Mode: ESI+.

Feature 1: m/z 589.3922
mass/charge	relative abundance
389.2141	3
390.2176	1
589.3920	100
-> Ion formula probably C29H58NaO10+. Another ion of the same compound would help confirm this. It comes off at 17.8 min.

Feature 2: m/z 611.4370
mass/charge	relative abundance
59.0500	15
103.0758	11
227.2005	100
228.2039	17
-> Likely CCCCCCCCCCCC(=O)OCCOCCOCCOCCOCCOCCOCCOCCOCCOC or a close isomer (C31H62O11, [M+H]+). Estimated probability 0.71. It comes off at 17.9 min.
Structure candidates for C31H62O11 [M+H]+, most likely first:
CCCCCCCCCCCC(=O)OCCOCCOCCOCCOCCOCCOCCOCCOCCOC 71%
none of these 29%
Annotated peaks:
59.0500 C3H7O+
103.0758 C5H11O2+
227.2005 C14H27O2+

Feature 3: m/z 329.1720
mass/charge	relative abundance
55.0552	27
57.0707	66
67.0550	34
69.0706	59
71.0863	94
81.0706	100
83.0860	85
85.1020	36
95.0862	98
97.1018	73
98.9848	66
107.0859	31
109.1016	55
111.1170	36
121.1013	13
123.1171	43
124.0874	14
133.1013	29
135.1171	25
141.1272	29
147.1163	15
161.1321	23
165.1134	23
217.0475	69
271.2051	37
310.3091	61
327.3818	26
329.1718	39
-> Ion formula probably C18H26NaO4+. Estimated probability 0.52. It comes off at 17.9 min.
Annotated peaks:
55.0552 C4H7+
57.0707 C4H9+
67.0550 C5H7+
69.0706 C5H9+
71.0863 C5H11+
81.0706 C6H9+
83.0860 C6H11+
85.1020 C6H13+
95.0862 C7H11+
97.1018 C7H13+
107.0859 C8H11+
109.1016 C8H13+
111.1170 C8H15+
121.1013 C9H13+
123.1171 C9H15+
135.1171 C10H15+
141.1272 C9H17O+
165.1134 C7H17O4+
217.0475 C10H10NaO4+
329.1718 C18H26NaO4+ (precursor)

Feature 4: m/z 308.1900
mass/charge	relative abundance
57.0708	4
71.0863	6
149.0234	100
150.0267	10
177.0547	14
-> Fragments with one fitting formula: 71.0863 C5H11+. Ranked ion formulas (unconfirmed): C14H30NO4S+ 0.29. It comes off at 17.9 min.

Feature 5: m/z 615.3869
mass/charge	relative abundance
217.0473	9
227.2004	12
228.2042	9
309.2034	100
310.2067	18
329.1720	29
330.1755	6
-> Ranked ion formulas (unconfirmed): C31H55N2O10+ 0.11. It comes off at 17.9 min.

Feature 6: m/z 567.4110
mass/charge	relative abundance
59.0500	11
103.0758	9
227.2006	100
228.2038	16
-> [M+H]+ of C29H58O10; a weak lead is CCCCCCCCCCCC(=O)OCCOCCOCCOCCOCCOCCOCCOCCOC or something close to it. Estimated probability 0.69. It comes off at 18.0 min.
Structure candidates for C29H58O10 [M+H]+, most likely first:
CCCCCCCCCCCC(=O)OCCOCCOCCOCCOCCOCCOCCOCCOC 69%
none of these 31%
Annotated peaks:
59.0500 C3H7O+
103.0758 C5H11O2+
227.2006 C14H27O2+

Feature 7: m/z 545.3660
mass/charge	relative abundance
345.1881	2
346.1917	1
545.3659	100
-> [M+Na]+ of C27H54O9; a weak lead is CCCCCCCCCCCC(=O)OCCOCCOCCOCCOCCOCCOCCOC or something close to it. Likely class: Fatty Acyls. Another ion of the same compound would help confirm this. Estimated probability 0.66. It comes off at 18.0 min.
Annotated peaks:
345.1881 C15H30NaO7+
545.3659 C27H54NaO9+ (precursor)

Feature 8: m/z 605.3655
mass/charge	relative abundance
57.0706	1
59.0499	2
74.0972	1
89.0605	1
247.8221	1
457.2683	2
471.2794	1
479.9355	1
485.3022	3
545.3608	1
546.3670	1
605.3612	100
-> Fragments with one fitting formula: 89.0605 C4H9O2+, 74.0972 C4H12N+, 59.0499 C3H7O+, 57.0706 C4H9+. Often a marker: 89.0605 (polyethylene glycol unit); isomers are possible. It comes off at 18.0 min.

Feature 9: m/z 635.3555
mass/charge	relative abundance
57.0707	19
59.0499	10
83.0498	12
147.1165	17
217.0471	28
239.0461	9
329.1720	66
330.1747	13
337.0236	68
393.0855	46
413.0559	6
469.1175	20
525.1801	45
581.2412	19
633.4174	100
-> Fragments with one fitting formula: 83.0498 C5H7O+, 59.0499 C3H7O+, 57.0707 C4H9+. It comes off at 18.0 min.

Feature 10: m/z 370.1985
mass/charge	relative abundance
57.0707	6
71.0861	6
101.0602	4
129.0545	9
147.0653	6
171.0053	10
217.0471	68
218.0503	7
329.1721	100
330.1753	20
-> Fragments with one fitting formula: 71.0861 C5H11+, 57.0707 C4H9+. It comes off at 18.0 min.

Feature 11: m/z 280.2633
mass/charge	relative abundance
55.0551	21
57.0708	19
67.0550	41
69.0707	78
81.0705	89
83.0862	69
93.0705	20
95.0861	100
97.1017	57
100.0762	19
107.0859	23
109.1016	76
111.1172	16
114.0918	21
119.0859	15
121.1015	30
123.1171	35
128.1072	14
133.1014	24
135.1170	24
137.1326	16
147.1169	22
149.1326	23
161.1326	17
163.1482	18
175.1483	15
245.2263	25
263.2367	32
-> A weak lead: FA 18:2 amide, C18H33NO, [M+H]+. Estimated probability 0.55. It comes off at 18.1 min.
Annotated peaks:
55.0551 C4H7+
57.0708 C4H9+
67.0550 C5H7+
69.0707 C5H9+
81.0705 C6H9+
83.0862 C6H11+
93.0705 C7H9+
95.0861 C7H11+
97.1017 C7H13+
100.0762 C5H10NO+
107.0859 C8H11+
109.1016 C8H13+
111.1172 C8H15+
114.0918 C6H12NO+
119.0859 C9H11+
121.1015 C9H13+
123.1171 C9H15+
128.1072 C7H14NO+
135.1170 C10H15+
137.1326 C10H17+
147.1169 C11H15+
149.1326 C11H17+
163.1482 C12H19+
245.2263 C18H29+ loss of H2O + NH3
263.2367 C18H31O+ loss of NH3

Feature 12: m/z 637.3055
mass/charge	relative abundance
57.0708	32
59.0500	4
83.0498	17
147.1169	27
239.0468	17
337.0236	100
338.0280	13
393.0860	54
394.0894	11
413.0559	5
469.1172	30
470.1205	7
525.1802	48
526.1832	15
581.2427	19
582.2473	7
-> C33H51O8P2+; most likely C33H50O8P2 as [M+H]+. No structure assigned. Estimated probability 0.79. It comes off at 18.1 min.
Structure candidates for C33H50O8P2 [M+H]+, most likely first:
CC(C)(C)c1ccc(OP2(=O)OCC3(CO2)COP(=O)(Oc2ccc(C(C)(C)C)cc2C(C)(C)C)OC3)c(C(C)(C)C)c1 48%
none of these 52%
Annotated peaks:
57.0708 C4H9+
59.0500 C3H7O+
83.0498 C5H7O+
147.1169 C11H15+
239.0468 C11H12O4P+
337.0236 C11H15O8P2+
393.0860 C15H23O8P2+
413.0559 C17H19O8P2+
469.1172 C21H27O8P2+
525.1802 C25H35O8P2+
581.2427 C29H43O8P2+ loss of C4H8

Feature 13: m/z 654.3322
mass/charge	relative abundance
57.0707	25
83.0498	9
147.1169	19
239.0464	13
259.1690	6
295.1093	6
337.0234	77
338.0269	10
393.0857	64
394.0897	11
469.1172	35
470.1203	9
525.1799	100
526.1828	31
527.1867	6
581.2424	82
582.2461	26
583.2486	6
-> [M+NH4]+ of C33H50O8P2; a weak lead is CC(C)(C)c1ccc(OP2(=O)OCC3(CO2)COP(=O)(Oc2ccc(C(C)(C)C)cc2C(C)(C)C)OC3)c(C(C)(C)C)c1 or something close to it. Estimated probability 0.51. It comes off at 18.1 min.
Structure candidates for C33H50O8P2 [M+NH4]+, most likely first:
CC(C)(C)c1ccc(OP2(=O)OCC3(CO2)COP(=O)(Oc2ccc(C(C)(C)C)cc2C(C)(C)C)OC3)c(C(C)(C)C)c1 41%
none of these 59%
Annotated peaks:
57.0707 C4H9+
83.0498 C5H7O+
147.1169 C11H15+
239.0464 C4H17O7P2+
259.1690 C17H23O2+
469.1172 C21H27O8P2+
525.1799 C25H35O8P2+
581.2424 C29H43O8P2+ loss of C4H11N

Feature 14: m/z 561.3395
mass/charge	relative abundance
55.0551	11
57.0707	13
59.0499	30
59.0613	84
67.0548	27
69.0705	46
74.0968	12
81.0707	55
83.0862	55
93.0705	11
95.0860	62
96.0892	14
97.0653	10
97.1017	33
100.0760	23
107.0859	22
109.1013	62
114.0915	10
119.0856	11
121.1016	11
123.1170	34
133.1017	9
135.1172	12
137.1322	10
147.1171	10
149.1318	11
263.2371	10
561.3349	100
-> Fragments with one fitting formula: 147.1171 C11H15+, 135.1172 C10H15+, 123.1170 C9H15+, 121.1016 C9H13+, 119.0856 C9H11+, 109.1013 C8H13+, 107.0859 C8H11+, 97.1017 C7H13+, 97.0653 C6H9O+, 95.0860 C7H11+, 93.0705 C7H9+, 83.0862 C6H11+, 81.0707 C6H9+, 74.0968 C4H12N+, 69.0705 C5H9+, 67.0548 C5H7+, 59.0613 C2H7N2+, 59.0499 C3H7O+, 57.0707 C4H9+, 55.0551 C4H7+. Ranked ion formulas (unconfirmed): C27H49N2O10+ 0.17. It comes off at 18.2 min.

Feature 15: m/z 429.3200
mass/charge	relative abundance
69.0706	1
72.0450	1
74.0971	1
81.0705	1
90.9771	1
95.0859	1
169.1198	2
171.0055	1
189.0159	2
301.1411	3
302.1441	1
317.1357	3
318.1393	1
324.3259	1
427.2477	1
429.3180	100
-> Fragments with one fitting formula: 95.0859 C7H11+, 81.0705 C6H9+, 74.0971 C4H12N+, 72.0450 C3H6NO+, 69.0706 C5H9+. It comes off at 18.2 min.

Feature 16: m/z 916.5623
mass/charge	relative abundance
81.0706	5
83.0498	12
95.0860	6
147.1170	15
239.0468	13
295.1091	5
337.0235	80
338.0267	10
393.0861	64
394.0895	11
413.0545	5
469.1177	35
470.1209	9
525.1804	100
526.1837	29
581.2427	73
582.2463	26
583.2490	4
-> Fragments with one fitting formula: 147.1170 C11H15+, 95.0860 C7H11+, 83.0498 C5H7O+, 81.0706 C6H9+. It comes off at 18.2 min.

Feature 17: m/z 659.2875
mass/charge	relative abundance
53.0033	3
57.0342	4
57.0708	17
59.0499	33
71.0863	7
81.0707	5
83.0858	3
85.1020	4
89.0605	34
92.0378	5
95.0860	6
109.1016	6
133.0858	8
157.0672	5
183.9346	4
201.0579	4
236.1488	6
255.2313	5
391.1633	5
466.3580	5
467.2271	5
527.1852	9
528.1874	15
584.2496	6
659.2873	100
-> C33H50NaO8P2+; most likely C33H50O8P2 as [M+Na]+. No structure assigned. Another ion of the same compound would help confirm this. Estimated probability 0.74. It comes off at 18.3 min.
Annotated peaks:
53.0033 C3HO+
57.0342 C3H5O+
57.0708 C4H9+
59.0499 C3H7O+
71.0863 C5H11+
81.0707 C6H9+
83.0858 C6H11+
85.1020 C6H13+
95.0860 C7H11+
109.1016 C8H13+
659.2873 C33H50NaO8P2+ (precursor)

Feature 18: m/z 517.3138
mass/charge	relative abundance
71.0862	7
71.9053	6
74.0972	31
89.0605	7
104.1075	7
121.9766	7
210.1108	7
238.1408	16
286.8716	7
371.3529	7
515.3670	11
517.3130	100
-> Fragments with one fitting formula: 104.1075 C5H14NO+, 89.0605 C4H9O2+, 74.0972 C4H12N+, 71.0862 C5H11+. Often a marker: 104.1075 (choline), 89.0605 (polyethylene glycol unit); isomers are possible. It comes off at 18.3 min.

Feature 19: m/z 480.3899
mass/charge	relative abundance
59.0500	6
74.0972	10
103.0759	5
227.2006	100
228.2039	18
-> Ion formula probably C25H54NO7+. Estimated probability 0.80. It comes off at 18.3 min.
Annotated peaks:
59.0500 C3H7O+
74.0972 C4H12N+
103.0759 C5H11O2+
227.2006 C14H27O2+

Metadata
Sample origin: Theonella swinhoei
Acquired on: Q Exactive
Strain: yellow chemotype
Study: Theonella swinhoei (yellow chemotype) and Entotheonella enriched cell fractions
